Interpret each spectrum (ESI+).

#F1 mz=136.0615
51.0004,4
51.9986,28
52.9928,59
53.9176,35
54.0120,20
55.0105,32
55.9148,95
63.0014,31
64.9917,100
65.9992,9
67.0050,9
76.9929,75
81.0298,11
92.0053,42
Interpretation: Ion formula probably C5H6N5+. Much of the strong signal is not assigned to this ion. Observed at 51 s.

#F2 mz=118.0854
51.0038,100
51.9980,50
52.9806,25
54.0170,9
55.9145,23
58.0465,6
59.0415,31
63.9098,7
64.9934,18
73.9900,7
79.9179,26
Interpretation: Ion formula probably C5H12NO2+. Much of the strong signal is not assigned to this ion. Observed at 51 s.

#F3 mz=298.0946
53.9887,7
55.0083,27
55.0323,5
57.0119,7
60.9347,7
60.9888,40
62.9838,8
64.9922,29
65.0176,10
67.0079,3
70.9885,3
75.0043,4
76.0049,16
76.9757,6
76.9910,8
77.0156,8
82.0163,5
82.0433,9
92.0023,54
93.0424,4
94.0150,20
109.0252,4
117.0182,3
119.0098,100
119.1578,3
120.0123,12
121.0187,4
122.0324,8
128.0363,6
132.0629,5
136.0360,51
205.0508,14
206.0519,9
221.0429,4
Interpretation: [M+H]+ of C11H15N5O3S, probably 5'-methylthioadenosine, CSCC1OC(n2cnc3c(N)ncnc32)C(O)C1O. Class: 5'-deoxyribonucleosides. This scan alone may not settle the call. Observed at 52 s.
Ranked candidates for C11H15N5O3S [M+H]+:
  5'-methylthioadenosine, CSCC1OC(n2cnc3c(N)ncnc32)C(O)C1O, p=0.77
  not listed, p=0.23

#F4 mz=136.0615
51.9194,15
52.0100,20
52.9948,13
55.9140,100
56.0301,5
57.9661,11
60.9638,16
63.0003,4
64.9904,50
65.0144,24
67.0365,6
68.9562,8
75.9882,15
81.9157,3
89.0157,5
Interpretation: Ion formula probably C5H6N5+. This scan alone may not settle the call. Much of the strong signal is not assigned to this ion. Observed at 53 s.

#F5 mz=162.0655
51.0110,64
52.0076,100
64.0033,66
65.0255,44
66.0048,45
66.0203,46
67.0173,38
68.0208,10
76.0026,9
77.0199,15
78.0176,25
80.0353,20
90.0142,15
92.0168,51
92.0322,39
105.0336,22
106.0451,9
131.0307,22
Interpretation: Ion formula C8H8N3O+; adduct and structure open. This scan alone may not settle the call. Much of the strong signal is not assigned to this ion. Observed at 54 s.

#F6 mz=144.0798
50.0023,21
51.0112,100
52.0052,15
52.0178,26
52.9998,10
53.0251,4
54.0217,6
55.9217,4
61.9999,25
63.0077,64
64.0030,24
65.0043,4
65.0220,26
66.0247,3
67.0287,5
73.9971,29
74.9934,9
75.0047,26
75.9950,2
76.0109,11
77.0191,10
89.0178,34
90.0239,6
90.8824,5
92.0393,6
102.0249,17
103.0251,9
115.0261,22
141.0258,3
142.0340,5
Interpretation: Ion formula C10H10N+; adduct and structure open. This scan alone may not settle the call. Much of the strong signal is not assigned to this ion. Observed at 54 s.

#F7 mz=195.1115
51.0217,9 <C4H3+ (C6H12N2O2 lost)>
53.0373,23 <C4H5+ (C6H10N2O2 lost)>
55.0170,13 <C3H3O+ (C7H12N2O lost)>
65.0361,21
68.0480,10 <C4H6N+ (C6H9NO2 lost)>
69.0499,8
70.0640,100 <C4H8N+ (C6H7NO2 lost)>
71.0256,18
71.0692,16
74.0140,5
80.0526,19
91.0494,18 <C2H7N2O2+ (C8H8 lost)>
99.0629,3
121.0719,4
123.0597,5
Interpretation: Tentatively O=C1C2CCCN2C(=O)C2CCCN12 or a related isomer (C10H14N2O2, [M+H]+). Observed at 55 s.
Ranked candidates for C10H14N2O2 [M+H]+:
  O=C1C2CCCN2C(=O)C2CCCN12, p=0.58
  C=CCC1NC(=O)C2CCCN2C1=O, p=0.04
  not listed, p=0.38

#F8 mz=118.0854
50.0144,55
51.0224,100 <C4H3+ (CH9NO2 lost)>
51.0513,3
52.0235,11
53.0243,3
55.9331,21
58.0628,14
59.0713,2
61.0036,14
62.0129,12
63.0202,21
74.0144,12
Interpretation: Ion formula C5H12NO2+; adduct and structure open. This scan alone may not settle the call. Observed at 55 s.

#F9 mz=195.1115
51.0212,14 <C4H3+ (C6H12N2O2 lost)>
54.0358,6
54.9926,15
55.0386,5
56.0187,17
65.0386,22 <C5H5+ (C5H10N2O2 lost)>
67.0415,15
68.0474,18
70.0644,100 <C4H8N+ (C6H7NO2 lost)>
71.0615,6 <C3H7N2+ (C7H8O2 lost)>
75.0202,10
77.0393,9 <C6H5+ (C4H10N2O2 lost)>
82.9361,6
89.0362,46
91.0515,12 <C2H7N2O2+ (C8H8 lost)>
98.0570,6
102.0306,4
112.0191,5
180.0743,17
Interpretation: Ion formula C10H15N2O2+; adduct and structure open. This scan alone may not settle the call. Observed at 56 s.
Ranked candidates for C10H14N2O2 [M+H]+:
  O=C1C2CCCN2C(=O)C2CCCN12, p=0.21
  not listed, p=0.79

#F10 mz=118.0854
50.0147,100
51.0217,84 <C4H3+ (CH9NO2 lost)>
53.9399,7
56.0500,15 <C3H6N+ (C2H6O2 lost)>
57.9337,8
58.0646,30 <C3H8N+ (C2H4O2 lost)>
59.0689,6
62.0147,4
64.9239,11
65.0130,13
65.0389,13 <C5H5+ (2 H2O + NH3 lost)>
75.0055,27
Interpretation: Ion formula probably C5H12NO2+. Observed at 57 s.

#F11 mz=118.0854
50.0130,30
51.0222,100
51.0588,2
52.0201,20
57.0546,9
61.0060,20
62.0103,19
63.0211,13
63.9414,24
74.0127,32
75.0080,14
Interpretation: Ion formula probably C5H12NO2+. This scan alone may not settle the call. Much of the strong signal is not assigned to this ion. Observed at 57 s.

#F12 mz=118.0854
50.0136,37
51.0220,100 <C4H3+ (CH9NO2 lost)>
55.9359,9
58.0641,80 <C3H8N+ (C2H4O2 lost)>
59.0689,11
60.9852,18
61.0062,20
62.0147,13
63.0218,51
65.0349,5
Interpretation: Ion formula probably C5H12NO2+. Observed at 58 s.

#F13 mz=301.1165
57.0216,15
66.0187,4
74.9831,5
79.0349,6
89.0196,6
92.0437,5
102.0193,4 <C3H4NO3+ (C13H13NO lost)>
103.0314,3
113.0114,11
113.9874,7
115.0293,90
116.0292,28
117.0345,4
128.0260,11
139.0095,4
139.9648,5
140.0182,100
141.0249,21
142.0334,17
143.0451,4
154.0320,11
166.0185,16
167.0232,70
168.0308,35
169.0370,47
170.0366,12
182.0373,8
192.0243,9
193.0347,16
194.0296,4
195.0455,6
205.0334,13
206.0344,20
207.0448,5
221.0204,5
222.0337,4
Interpretation: C16H17N2O4+; most likely C16H16N2O4 as [M+H]+. No structure assigned. This scan alone may not settle the call. Observed at 60 s.
Ranked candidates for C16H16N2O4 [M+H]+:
  3,4,5-trihydroxy-1-(9H-pyrido[3,4-b]indol-1-yl)pentan-1-one, O=C(CC(O)C(O)CO)c1nccc2c1[nH]c1ccccc12, p=0.42
  not listed, p=0.58

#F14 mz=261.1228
51.0129,23
53.0264,6
54.0231,8
55.0060,8
56.0079,6
57.0114,6
63.0089,8 <CH3O3+ (C13H14N2 lost)>
65.0252,24
68.0360,2
69.0376,2
70.0510,100
71.0554,5
77.0234,81 <C2H5O3+ (C12H12N2 lost)>
78.0281,7
79.0376,19 <C2H7O3+ (C12H10N2 lost)>
80.0392,5
81.0257,3
89.0204,3
91.0332,21
94.0501,4
97.0216,4
98.0359,4
107.0269,41
130.0384,3
Interpretation: Ion formula C14H17N2O3+; adduct and structure open. This scan alone may not settle the call. Observed at 61 s.

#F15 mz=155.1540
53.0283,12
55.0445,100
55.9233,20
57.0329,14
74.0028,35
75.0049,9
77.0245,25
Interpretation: Ion formula probably C9H19N2+. This scan alone may not settle the call. Much of the strong signal is not assigned to this ion. Observed at 62 s.

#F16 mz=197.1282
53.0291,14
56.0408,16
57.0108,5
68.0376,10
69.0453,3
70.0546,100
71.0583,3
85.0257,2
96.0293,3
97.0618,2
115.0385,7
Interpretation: Ion formula probably C10H17N2O2+. This scan alone may not settle the call. Much of the strong signal is not assigned to this ion. Observed at 63 s.

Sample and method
Organism: Antarctic bacteria
Acquired on: Agilent QTOF
Medium: IMA
Data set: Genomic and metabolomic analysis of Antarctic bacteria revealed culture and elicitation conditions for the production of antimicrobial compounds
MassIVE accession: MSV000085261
